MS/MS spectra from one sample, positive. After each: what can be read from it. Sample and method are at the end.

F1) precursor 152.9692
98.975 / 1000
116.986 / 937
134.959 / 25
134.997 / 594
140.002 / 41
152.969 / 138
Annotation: Likely inorganic or metal-containing ion.

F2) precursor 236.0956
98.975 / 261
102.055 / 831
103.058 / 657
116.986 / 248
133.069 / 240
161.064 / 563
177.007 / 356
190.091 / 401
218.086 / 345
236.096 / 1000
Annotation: Neutral losses: H2O to 218.086, CH2O2 to 190.091, C2H5NO2 to 161.064. Ion formula probably C9H18NO4S+. The call may need more than this one scan.

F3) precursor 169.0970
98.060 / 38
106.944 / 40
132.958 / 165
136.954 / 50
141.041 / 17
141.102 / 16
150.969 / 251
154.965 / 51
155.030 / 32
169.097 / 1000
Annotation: By mass alone: 141.102 C7H13N2O+, 98.060 C5H8NO+. No confident formula. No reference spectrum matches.

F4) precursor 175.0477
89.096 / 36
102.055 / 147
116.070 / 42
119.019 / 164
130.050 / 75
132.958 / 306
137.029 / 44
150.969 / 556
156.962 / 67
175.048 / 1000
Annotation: By mass alone: 130.050 C5H8NO3+, 102.055 C4H8NO2+. No confident formula. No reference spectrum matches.

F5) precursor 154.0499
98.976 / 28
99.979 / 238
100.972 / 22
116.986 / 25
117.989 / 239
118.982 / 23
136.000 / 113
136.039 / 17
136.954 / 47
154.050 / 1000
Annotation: Ion formula probably C7H8NO3+.

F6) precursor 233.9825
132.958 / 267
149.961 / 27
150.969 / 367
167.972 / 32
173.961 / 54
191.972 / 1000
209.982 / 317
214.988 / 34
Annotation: Likely inorganic or metal-containing ion.

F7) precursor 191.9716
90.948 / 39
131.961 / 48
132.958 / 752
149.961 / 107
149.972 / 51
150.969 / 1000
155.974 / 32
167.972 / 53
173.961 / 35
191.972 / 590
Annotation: Likely inorganic or metal-containing ion.

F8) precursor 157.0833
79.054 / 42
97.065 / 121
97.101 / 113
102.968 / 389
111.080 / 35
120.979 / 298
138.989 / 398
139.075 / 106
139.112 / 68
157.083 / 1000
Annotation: No confident formula. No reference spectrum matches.

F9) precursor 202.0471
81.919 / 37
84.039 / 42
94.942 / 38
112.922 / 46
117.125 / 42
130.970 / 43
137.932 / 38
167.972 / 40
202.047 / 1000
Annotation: The ion is C9H9NNaO3+. This ion alone may not settle the call.

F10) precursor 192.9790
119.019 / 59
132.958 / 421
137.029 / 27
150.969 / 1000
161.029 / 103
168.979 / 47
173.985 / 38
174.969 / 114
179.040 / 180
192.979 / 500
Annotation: Likely iron adduct ion: FeC4H9O5+.

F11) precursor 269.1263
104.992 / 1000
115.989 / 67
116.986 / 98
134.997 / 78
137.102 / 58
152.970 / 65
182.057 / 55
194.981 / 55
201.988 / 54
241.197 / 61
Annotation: The ion is C14H18N2NaO2+. This ion alone may not settle the call. Some main peaks are unassigned, so the spectrum may be mixed.

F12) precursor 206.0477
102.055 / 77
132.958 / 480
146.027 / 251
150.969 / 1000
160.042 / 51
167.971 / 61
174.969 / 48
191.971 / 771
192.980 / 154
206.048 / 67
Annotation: Neutral losses: C2H4O2 to 146.027. By mass alone: 102.055 C4H8NO2+. No confident formula. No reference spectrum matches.

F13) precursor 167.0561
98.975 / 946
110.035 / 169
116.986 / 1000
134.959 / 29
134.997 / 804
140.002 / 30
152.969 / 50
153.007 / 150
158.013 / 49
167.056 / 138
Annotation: Ion formula probably C6H7N4O2+. The call may need more than this one scan. Some main peaks are unassigned, so the spectrum may be mixed.

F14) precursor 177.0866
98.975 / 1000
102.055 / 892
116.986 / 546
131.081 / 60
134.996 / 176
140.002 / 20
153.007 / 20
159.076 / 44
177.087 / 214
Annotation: Neutral losses: C2H5NO2 to 102.055. The ion is C6H13N2O4+. Some main peaks are unassigned, so the spectrum may be mixed.

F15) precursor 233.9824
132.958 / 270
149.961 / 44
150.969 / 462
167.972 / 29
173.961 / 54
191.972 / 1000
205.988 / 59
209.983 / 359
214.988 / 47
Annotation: Likely inorganic or metal-containing ion.

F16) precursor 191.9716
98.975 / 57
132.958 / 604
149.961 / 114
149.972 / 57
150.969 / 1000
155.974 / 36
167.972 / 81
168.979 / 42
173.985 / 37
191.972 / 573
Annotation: Likely inorganic or metal-containing ion.

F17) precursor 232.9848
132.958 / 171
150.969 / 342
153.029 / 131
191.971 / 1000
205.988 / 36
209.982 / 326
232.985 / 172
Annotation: Likely inorganic or metal-containing ion.

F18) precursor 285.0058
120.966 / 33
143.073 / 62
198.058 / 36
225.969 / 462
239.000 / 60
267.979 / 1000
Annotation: Neutral losses: NH3 to 267.979. Formula candidates: C10H6N4NaO3S+ (76% of fragment height). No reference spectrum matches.

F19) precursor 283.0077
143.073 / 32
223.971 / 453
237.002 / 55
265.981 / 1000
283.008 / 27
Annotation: Neutral losses: NH3 to 265.981. Tentatively 5-Bromo-tryptophan, NC(Cc1c[nH]c2ccc(Br)cc12)C(=O)O or a related isomer (C11H11BrN2O2, [M+H]+). Likely class: Indoles and derivatives.
Possible structures for C11H11BrN2O2 [M+H]+ (probability): 22% 5-Bromo-tryptophan, NC(Cc1c[nH]c2ccc(Br)cc12)C(=O)O; 18% 2-amino-3-(6-bromo-1H-indol-3-yl)propanoic acid, NC(Cc1c[nH]c2cc(Br)ccc12)C(=O)O; 60% none of these

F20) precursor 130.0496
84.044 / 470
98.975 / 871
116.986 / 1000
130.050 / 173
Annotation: Neutral losses: CH2O2 to 84.044. Ion formula probably C5H8NO3+. May be an in-source fragment. Some main peaks are unassigned, so the spectrum may be mixed.

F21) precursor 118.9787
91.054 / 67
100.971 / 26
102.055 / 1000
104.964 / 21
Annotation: No confident formula. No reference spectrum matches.

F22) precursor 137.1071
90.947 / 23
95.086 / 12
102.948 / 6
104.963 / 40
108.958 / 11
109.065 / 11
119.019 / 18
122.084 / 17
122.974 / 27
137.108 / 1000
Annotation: C8H13N2+; most likely C8H12N2 as [M+H]+. No structure assigned.

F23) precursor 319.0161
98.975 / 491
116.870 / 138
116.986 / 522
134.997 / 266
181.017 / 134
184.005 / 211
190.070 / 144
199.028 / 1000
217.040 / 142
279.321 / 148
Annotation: Formula candidates: C9H11N4O5S2+ (68% of fragment height). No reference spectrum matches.

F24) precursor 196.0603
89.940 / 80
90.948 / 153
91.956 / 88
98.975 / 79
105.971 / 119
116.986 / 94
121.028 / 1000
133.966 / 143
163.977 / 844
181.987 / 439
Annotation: Neutral losses: C2H5NO2 to 121.028. Ion formula probably C9H10NO4+. Some main peaks are unassigned, so the spectrum may be mixed.

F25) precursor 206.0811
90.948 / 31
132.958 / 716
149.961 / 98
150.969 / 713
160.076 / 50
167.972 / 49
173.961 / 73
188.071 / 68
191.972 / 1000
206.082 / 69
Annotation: Ion formula probably C11H12NO3+. The call may need more than this one scan. Some main peaks are unassigned, so the spectrum may be mixed.

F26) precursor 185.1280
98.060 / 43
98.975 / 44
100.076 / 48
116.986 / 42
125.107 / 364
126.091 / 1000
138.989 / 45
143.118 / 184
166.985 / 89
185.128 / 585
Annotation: Neutral losses: C2H2O to 143.118, C2H4O2 to 125.107. Likely N-[3-(2-oxopyrrolidin-1-yl)propyl]acetamide, CC(=O)NCCCN1CCCC1=O (C9H16N2O2, [M+H]+). Likely class: Pyrrolidines.
Possible structures for C9H16N2O2 [M+H]+ (probability): 76% N-[3-(2-oxopyrrolidin-1-yl)propyl]acetamide, CC(=O)NCCCN1CCCC1=O; 24% none of these

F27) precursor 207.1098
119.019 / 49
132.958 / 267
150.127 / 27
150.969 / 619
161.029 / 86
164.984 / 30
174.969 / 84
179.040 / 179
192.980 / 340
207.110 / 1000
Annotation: The ion is C9H16N2NaO2+. This ion alone may not settle the call. Some main peaks are unassigned, so the spectrum may be mixed.

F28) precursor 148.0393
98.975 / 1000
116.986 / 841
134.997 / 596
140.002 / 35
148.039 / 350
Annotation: Ion formula probably C8H6NO2+. Some main peaks are unassigned, so the spectrum may be mixed.

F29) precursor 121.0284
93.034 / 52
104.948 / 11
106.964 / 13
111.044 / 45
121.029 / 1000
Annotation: Neutral losses: CO to 93.034. The ion is C7H5O2+.

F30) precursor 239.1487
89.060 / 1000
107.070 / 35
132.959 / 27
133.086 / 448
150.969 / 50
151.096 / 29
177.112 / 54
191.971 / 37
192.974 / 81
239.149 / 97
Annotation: Likely pentaethylene glycol, OCCOCCOCCOCCOCCO (C10H22O6, [M+H]+). Likely class: Organooxygen compounds.
Possible structures for C10H22O6 [M+H]+ (probability): 89% pentaethylene glycol, OCCOCCOCCOCCOCCO; 11% none of these
